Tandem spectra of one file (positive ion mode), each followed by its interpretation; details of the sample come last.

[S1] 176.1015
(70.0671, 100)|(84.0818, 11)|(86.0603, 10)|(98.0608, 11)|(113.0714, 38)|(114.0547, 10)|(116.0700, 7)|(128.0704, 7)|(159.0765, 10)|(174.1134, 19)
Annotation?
Fragments with one fitting formula: 159.0765 C6H11N2O3+, 128.0704 C6H10NO2+, 116.0700 C5H10NO2+, 114.0547 C5H8NO2+, 113.0714 C5H9N2O+, 86.0603 C4H8NO+. Observed at 0.3 min.

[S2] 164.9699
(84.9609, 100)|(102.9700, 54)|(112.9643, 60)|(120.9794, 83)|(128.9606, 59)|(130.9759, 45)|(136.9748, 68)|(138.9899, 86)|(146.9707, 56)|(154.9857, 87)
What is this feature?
Reads as inorganic or metal-containing ion. Observed at 0.2 min.

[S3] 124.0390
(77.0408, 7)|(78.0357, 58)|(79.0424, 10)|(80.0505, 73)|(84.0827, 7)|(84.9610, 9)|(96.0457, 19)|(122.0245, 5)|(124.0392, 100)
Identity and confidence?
Ion formula probably C6H6NO2+. This spectrum alone may not be enough to confirm it. Observed at 0.4 min.

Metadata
Organism: Mus musculus
Acquired on: maXis
Preparation in this study: C18 reversed-phase UHPLC, Bruker maXis Impact QTOF, positive polarity LC-MS/MS.
Method: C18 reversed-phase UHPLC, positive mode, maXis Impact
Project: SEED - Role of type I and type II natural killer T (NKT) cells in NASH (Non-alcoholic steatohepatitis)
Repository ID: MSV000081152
